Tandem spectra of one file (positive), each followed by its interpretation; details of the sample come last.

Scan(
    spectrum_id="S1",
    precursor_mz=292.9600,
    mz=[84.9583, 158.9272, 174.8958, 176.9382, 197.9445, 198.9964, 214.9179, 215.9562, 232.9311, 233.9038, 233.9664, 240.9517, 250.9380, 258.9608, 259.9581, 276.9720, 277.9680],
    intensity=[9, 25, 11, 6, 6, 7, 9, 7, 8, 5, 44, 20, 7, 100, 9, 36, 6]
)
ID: Likely inorganic or metal-containing ion. Confidence 0.80. Eluted at 0.1 min.

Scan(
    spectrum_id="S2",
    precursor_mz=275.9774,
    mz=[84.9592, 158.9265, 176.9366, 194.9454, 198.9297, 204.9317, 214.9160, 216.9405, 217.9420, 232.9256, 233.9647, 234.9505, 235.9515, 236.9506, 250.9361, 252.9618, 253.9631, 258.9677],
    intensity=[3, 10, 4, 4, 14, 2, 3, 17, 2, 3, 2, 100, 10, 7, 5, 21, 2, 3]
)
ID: Likely inorganic or metal-containing ion. Confidence 0.80. Eluted at 0.2 min.

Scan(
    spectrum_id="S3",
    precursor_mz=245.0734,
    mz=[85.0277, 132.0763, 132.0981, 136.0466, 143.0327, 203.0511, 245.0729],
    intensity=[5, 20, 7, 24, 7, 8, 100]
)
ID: Ion C7H14N2NaO6+, likely [M+Na]+ of C7H14N2O6; structure open. Another ion of the same compound would help confirm this. Confidence 0.84. Eluted at 0.3 min.
Fragment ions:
245.0729 C7H14N2NaO6+ (precursor)
203.0511 C6H12NaO6+
143.0327 C6H7O4+
85.0277 C4H5O2+

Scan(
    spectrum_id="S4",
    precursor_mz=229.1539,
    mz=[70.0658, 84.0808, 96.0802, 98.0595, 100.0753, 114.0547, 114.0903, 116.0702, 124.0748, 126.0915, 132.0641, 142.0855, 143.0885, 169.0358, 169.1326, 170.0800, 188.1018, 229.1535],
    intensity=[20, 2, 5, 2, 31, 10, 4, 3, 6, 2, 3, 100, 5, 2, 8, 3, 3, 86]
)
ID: [M]+ of C11H21N2O3; best candidate, uncertain: Tmap, CC(C(=O)N1CCCC1C(=O)[O-])[N+](C)(C)C. Confidence 0.65. Eluted at 0.4 min.
Fragment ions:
229.1535 C11H21N2O3+ (precursor)
169.1326 C9H17N2O+
142.0855 C7H12NO2+
124.0748 C7H10NO+
114.0903 C6H12NO+
114.0547 C5H8NO2+
100.0753 C5H10NO+
96.0802 C6H10N+
70.0658 C4H8N+
Possible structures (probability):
Tmap, CC(C(=O)N1CCCC1C(=O)[O-])[N+](C)(C)C as [M]+, p=65%
C[N+](C)(C)CCC(=O)N1CCCC1C(=O)O as [M]+ (in silico), p=3%
not listed, p=32%

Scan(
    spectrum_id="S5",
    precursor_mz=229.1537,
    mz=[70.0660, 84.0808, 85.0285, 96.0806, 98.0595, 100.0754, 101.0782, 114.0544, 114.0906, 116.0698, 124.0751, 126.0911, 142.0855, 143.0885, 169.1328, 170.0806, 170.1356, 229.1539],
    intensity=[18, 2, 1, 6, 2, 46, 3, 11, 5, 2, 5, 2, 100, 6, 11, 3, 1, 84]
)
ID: [M]+ of C11H21N2O3; best candidate, uncertain: Tmap, CC(C(=O)N1CCCC1C(=O)[O-])[N+](C)(C)C. Confidence 0.65. Eluted at 0.4 min.
Fragment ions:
229.1539 C11H21N2O3+ (precursor)
169.1328 C9H17N2O+
142.0855 C7H12NO2+
124.0751 C7H10NO+
114.0906 C6H12NO+
114.0544 C5H8NO2+
100.0754 C5H10NO+
96.0806 C6H10N+
70.0660 C4H8N+
Possible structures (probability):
Tmap, CC(C(=O)N1CCCC1C(=O)[O-])[N+](C)(C)C as [M]+, p=65%
C[N+](C)(C)CCC(=O)N1CCCC1C(=O)O as [M]+ (in silico), p=3%
not listed, p=32%

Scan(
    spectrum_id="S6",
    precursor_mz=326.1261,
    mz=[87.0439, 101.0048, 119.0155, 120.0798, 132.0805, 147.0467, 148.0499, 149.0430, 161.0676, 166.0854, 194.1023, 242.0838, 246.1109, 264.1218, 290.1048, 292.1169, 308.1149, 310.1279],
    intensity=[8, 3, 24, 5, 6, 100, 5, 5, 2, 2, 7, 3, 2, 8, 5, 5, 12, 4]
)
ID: Ion C12H24NO7S+, likely [M+H]+ of C12H23NO7S; structure open. Confidence 0.84. Eluted at 0.4 min.
Fragment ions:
308.1149 C12H22NO6S+
290.1048 C12H20NO5S+
194.1023 C7H16NO5+
149.0430 C5H9O5+
147.0467 C6H11O2S+
132.0805 C9H10N+
120.0798 C8H10N+
119.0155 C4H7O2S+
87.0439 C4H7O2+

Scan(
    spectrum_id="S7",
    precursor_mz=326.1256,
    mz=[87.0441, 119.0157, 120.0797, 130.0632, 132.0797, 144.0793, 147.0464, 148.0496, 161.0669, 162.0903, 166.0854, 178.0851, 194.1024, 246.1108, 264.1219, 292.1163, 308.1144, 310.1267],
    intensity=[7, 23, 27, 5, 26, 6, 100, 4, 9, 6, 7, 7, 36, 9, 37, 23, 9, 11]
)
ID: Ion C12H24NO7S+, likely [M+H]+ of C12H23NO7S; structure open. A better scan would help confirm this. Confidence 0.79. Eluted at 0.5 min.
Fragment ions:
308.1144 C12H22NO6S+
194.1024 C7H16NO5+
178.0851 C10H12NO2+
166.0854 C9H12NO2+
162.0903 C10H12NO+
147.0464 C6H11O2S+
144.0793 C10H10N+
132.0797 C9H10N+
120.0797 C8H10N+
119.0157 C4H7O2S+
87.0441 C4H7O2+

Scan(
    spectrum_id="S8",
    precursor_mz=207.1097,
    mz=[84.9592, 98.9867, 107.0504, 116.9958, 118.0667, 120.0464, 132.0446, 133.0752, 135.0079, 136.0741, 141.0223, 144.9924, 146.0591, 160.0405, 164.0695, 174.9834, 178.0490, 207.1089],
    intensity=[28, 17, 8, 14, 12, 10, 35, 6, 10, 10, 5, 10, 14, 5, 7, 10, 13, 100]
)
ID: Ion formula C9H16N2NaO2+; adduct and structure open. Another ion of the same compound would help confirm this. Some main peaks are unassigned, so the spectrum may be mixed. Eluted at 0.6 min.

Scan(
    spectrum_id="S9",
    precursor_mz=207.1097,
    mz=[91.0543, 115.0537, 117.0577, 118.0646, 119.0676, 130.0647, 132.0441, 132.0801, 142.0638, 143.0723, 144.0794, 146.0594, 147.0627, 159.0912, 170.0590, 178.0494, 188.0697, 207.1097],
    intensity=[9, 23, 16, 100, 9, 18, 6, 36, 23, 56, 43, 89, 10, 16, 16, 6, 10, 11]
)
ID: Ion formula C9H16N2NaO2+; adduct and structure open. Another ion of the same compound would help confirm this. Eluted at 0.7 min.

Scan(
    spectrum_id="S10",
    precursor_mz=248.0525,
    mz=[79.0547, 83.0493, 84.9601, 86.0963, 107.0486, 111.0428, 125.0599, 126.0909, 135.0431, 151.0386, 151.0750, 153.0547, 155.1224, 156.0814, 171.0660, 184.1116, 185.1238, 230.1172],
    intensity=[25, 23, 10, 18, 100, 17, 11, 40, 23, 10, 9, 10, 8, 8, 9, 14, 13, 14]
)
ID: Ion C10H11NNaO5+, likely [M+Na]+ of C10H11NO5; structure open. Another ion of the same compound would help confirm this. Confidence 0.76. Eluted at 0.8 min.
Fragment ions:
171.0660 C8H11O4+
153.0547 C8H9O3+
151.0750 C9H11O2+
151.0386 C8H7O3+
135.0431 C8H7O2+
125.0599 C7H9O2+
111.0428 C6H7O2+
107.0486 C7H7O+
83.0493 C5H7O+
79.0547 C6H7+

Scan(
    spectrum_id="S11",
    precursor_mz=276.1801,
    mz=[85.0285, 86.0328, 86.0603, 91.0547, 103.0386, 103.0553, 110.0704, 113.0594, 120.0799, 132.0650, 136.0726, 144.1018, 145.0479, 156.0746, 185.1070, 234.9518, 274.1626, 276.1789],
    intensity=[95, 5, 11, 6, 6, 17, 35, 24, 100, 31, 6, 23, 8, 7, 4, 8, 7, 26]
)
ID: Probably CAR 6:0;O, C13H25NO5, as [M+H]+. Confidence 0.73. Eluted at 0.8 min.
Fragment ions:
276.1789 C13H26NO5+ (precursor)
144.1018 C7H14NO2+
132.0650 C5H10NO3+
120.0799 C8H10N+
113.0594 C6H9O2+
103.0386 C4H7O3+
91.0547 C7H7+
86.0603 C4H8NO+
85.0285 C4H5O2+

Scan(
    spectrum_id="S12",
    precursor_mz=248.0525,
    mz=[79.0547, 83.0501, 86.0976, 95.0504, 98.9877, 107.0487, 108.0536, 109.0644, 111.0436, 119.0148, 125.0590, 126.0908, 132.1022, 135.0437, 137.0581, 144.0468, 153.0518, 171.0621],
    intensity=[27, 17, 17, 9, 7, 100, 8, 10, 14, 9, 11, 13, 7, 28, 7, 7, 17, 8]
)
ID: Ion C10H11NNaO5+, likely [M+Na]+ of C10H11NO5; structure open. Another ion of the same compound would help confirm this. Confidence 0.73. Eluted at 0.9 min.
Fragment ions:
135.0437 C8H7O2+
125.0590 C7H9O2+
111.0436 C6H7O2+
109.0644 C7H9O+
107.0487 C7H7O+
83.0501 C5H7O+
79.0547 C6H7+

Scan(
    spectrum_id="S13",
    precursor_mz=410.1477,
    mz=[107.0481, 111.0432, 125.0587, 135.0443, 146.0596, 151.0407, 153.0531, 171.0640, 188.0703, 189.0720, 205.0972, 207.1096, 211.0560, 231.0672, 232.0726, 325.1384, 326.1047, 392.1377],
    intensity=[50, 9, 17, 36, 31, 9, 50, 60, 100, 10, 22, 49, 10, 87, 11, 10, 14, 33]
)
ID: Neutral losses: H2O to 392.1377. Ranked ion formulas (unconfirmed): C16H28NO9S+ (score 0.15, explains 95%). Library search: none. Eluted at 0.9 min.

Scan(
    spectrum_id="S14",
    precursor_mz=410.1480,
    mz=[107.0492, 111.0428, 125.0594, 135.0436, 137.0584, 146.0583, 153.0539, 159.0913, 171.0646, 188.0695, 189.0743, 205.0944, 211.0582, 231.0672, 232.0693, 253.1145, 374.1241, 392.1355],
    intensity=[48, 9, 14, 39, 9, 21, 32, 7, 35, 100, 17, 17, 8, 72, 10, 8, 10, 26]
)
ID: Neutral losses: H2O to 392.1355. Fragments with one fitting formula: 159.0913 C10H11N2+. Ranked ion formulas (unconfirmed): C17H24N5O5S+ (score 0.10, explains 97%). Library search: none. Eluted at 0.9 min.

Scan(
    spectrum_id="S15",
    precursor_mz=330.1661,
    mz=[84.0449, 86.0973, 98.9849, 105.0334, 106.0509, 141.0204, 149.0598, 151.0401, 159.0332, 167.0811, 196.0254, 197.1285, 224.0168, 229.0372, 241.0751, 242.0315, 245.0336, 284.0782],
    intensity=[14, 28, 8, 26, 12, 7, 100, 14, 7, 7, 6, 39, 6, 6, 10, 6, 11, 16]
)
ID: Fragments with one fitting formula: 86.0973 C5H12N+, 84.0449 C4H6NO+. No formula scored well. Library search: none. Eluted at 1.1 min.

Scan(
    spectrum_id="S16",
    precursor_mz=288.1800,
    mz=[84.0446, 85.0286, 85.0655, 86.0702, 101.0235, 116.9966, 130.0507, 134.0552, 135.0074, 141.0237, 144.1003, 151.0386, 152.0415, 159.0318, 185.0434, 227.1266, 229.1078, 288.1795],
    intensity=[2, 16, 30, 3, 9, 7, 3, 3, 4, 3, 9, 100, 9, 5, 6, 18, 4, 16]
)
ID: Fragments with one fitting formula: 101.0235 C4H5O3+, 85.0655 C5H9O+, 85.0286 C4H5O2+. No formula scored well. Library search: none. Eluted at 1.2 min.

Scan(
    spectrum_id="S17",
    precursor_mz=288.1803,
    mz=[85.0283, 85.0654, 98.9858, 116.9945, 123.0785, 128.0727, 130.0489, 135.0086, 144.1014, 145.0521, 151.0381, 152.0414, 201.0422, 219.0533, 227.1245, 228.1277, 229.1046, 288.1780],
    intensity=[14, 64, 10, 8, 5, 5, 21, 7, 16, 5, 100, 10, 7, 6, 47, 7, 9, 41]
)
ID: Fragments with one fitting formula: 85.0654 C5H9O+, 85.0283 C4H5O2+. No formula scored well. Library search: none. Eluted at 1.2 min.

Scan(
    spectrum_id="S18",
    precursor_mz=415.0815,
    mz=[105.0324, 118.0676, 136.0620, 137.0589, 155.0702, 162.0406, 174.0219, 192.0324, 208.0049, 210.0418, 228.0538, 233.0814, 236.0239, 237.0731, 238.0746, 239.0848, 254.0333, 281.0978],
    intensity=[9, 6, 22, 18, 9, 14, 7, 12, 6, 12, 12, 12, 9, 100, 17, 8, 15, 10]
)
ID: No formula scored well. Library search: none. Eluted at 1.3 min.

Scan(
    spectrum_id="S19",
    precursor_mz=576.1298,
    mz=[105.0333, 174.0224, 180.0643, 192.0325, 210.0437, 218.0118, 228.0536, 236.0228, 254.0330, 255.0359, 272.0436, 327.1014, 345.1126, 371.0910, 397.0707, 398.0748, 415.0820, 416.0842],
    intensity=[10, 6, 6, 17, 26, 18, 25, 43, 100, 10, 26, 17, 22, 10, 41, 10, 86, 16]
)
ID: Ranked ion formulas (unconfirmed): C30H26NO9S+ (score 0.10, explains 98%). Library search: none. Eluted at 1.3 min.

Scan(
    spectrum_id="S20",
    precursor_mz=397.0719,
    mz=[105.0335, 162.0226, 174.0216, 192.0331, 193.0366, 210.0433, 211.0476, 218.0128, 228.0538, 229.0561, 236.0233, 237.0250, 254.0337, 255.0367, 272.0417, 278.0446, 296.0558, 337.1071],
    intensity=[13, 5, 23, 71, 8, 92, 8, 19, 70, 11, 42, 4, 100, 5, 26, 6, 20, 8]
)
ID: Ranked ion formulas (unconfirmed): C13H21N2O8S2+ (score 0.09, explains 100%). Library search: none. Eluted at 1.4 min.

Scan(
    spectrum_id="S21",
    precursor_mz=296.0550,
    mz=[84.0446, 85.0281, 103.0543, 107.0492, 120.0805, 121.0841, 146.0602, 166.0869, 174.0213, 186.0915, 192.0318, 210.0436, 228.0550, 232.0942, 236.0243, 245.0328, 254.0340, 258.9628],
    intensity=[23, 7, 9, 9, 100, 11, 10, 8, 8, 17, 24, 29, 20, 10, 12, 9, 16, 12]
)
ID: Probably not a sample metabolite as such: calcium adduct ion, CaC10H14N3O5+. Confidence 0.51. Eluted at 1.4 min.

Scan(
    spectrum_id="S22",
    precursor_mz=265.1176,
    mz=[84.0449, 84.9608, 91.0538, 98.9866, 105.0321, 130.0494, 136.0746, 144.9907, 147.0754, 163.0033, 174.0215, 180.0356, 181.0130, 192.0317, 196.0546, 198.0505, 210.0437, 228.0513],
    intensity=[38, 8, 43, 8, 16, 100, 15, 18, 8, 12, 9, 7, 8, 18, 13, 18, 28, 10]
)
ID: [M+H]+ of C13H16N2O4, probably Phenylacetylglutamine, NC(=O)CCC(NC(=O)Cc1ccccc1)C(=O)O. Confidence 0.76. Eluted at 1.5 min.
Fragment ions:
147.0754 C5H11N2O3+ (piece *NC(CCC(N)=O)C(=O)O)
136.0746 C8H10NO+ (piece *NC(=O)Cc1ccccc1)
130.0494 C5H8NO3+ (piece *C(CCC(N)=O)C(=O)O)
105.0321 C7H5O+
91.0538 C7H7+ benzyl/tropylium
84.0449 C4H6NO+
Possible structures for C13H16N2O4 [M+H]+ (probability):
Phenylacetylglutamine, NC(=O)CCC(NC(=O)Cc1ccccc1)C(=O)O, p=76%
not listed, p=24%

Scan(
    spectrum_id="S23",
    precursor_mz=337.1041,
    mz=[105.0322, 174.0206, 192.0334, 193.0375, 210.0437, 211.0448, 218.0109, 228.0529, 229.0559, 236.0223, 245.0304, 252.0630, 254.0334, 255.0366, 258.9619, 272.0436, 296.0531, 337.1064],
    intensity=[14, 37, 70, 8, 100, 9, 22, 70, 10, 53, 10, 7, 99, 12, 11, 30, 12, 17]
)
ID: [M+Na]+ of C18H18O5; best candidate, uncertain: Diethylene glycol dibenzoate, O=C(OCCOCCOC(=O)c1ccccc1)c1ccccc1. Another ion of the same compound would help confirm this. Confidence 0.51. Eluted at 1.5 min.
Fragment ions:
337.1064 C18H18NaO5+ (precursor)
105.0322 C7H5O+

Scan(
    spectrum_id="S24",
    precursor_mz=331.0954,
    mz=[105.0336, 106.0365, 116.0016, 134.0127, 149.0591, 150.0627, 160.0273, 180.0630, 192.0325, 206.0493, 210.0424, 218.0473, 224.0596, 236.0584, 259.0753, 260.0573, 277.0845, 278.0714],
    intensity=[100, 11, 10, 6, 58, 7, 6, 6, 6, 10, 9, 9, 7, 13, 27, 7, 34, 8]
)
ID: Probably not a sample metabolite as such: calcium adduct ion, CaC12H21NO7+. Confidence 0.54. Eluted at 1.6 min.

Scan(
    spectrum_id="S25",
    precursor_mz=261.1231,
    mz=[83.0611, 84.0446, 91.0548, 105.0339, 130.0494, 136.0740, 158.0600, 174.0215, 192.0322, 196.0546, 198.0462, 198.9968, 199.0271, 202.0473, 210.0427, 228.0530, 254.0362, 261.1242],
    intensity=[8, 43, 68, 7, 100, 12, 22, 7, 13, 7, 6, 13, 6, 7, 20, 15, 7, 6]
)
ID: Ranked ion formulas (unconfirmed): C14H17N2O3+ (score 0.73, explains 52%). Assuming C14H17N2O3+: peaks explained: 158.0600 C10H8NO+, 130.0494 C5H8NO3+, 105.0339 C7H5O+, 91.0548 C7H7+, 84.0446 C4H6NO+, 83.0611 C4H7N2+. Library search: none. Eluted at 1.7 min.

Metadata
Sample origin: Homo sapiens
MS platform: impact
Study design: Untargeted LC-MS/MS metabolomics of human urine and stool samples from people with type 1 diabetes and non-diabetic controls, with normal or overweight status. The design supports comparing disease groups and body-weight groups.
This injection: clinical group: type 1 diabetes; material: Urine; method: C18 RP-UHPLC, positive mode, Bruker Maxis Impact
Title: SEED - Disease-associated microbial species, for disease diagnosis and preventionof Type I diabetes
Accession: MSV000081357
